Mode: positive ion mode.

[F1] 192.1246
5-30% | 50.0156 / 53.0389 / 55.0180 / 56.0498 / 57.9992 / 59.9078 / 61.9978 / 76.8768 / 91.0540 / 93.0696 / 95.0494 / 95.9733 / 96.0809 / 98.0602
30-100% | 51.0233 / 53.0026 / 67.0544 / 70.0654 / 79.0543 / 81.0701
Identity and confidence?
Assigned ions: 81.0701 C6H9+, 70.0654 C4H8N+, 67.0544 C5H7+. Best ion formula, uncertain: C9H14N5+. Confidence 0.76. Retention 925 s.

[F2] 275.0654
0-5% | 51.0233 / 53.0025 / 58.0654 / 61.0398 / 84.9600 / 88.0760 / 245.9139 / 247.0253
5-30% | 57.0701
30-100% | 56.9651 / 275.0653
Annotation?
Small ions: 88.0760 C4H10NO+, 57.0701 C4H9+, 51.0233 C4H3+. No confident formula. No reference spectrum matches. Retention 589 s.

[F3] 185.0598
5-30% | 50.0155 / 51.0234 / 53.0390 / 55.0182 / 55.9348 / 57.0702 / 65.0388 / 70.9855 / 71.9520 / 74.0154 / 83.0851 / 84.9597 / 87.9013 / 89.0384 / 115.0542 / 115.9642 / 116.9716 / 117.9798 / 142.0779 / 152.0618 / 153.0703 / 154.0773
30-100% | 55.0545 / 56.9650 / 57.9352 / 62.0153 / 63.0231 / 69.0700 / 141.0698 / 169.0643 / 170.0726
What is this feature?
Neutral losses: CO2 to 141.0698. Assigned ions: 141.0698 C11H9+, 63.0231 C5H3+. Best ion formula, uncertain: C12H9O2+. Retention 590 s.

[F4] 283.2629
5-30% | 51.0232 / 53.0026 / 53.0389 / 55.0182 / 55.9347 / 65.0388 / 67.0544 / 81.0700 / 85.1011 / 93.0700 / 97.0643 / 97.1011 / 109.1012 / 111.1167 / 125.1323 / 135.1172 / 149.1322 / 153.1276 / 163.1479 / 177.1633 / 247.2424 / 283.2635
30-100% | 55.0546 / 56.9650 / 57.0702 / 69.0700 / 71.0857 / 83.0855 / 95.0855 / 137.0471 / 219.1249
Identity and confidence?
Neutral losses: 2 H2O to 247.2424. Tentatively the lipid FA 18:1 (C18H34O2, [M+H]+). Confidence 0.51. Retention 240 s.

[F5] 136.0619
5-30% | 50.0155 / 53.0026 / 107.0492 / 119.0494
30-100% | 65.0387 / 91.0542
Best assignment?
Composition C5H6N5+; not identified further. Much of the strong signal is not assigned to this ion. Retention 114 s.

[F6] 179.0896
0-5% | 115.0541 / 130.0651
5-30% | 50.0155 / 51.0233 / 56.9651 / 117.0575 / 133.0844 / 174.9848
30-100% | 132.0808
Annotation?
C10H12NO2+; most likely C10H11NO2 as [M+H]+. No structure assigned. The selected precursor is its M+1 isotope peak. Confidence 0.89. Retention 407 s.

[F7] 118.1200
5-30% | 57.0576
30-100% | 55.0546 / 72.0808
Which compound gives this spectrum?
Small ions: 72.0808 C4H10N+. No confident formula. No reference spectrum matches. Retention 97 s.

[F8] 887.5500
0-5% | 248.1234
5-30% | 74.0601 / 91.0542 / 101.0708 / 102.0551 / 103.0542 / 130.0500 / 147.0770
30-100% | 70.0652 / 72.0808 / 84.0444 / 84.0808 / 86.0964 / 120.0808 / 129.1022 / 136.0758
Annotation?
Small ions: 120.0808 C8H10N+, 84.0808 C5H10N+, 72.0808 C4H10N+. Possible markers: 120.0808 (phenylalanine immonium), 84.0808 (lysine or pipecolate immonium). No confident formula. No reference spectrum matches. Retention 545 s.

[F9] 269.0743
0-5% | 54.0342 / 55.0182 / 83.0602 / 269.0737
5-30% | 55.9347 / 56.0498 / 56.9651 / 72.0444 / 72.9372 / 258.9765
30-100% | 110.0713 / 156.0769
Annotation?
Composition C9H14N2NaO6+; not identified further. Another ion of the same compound would help confirm this. Retention 99 s.

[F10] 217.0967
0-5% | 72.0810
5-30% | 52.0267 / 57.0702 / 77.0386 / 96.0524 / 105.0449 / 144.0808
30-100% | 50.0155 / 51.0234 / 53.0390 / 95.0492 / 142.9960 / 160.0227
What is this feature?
Best ion formula, uncertain: C12H13N2O2+. Confidence 0.89. Retention 314 s.

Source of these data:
Organism or sample type: Homo sapiens
Mass spectrometer: Q Exactive
Material: plasma
Clinical group: first episode psychosis
Title: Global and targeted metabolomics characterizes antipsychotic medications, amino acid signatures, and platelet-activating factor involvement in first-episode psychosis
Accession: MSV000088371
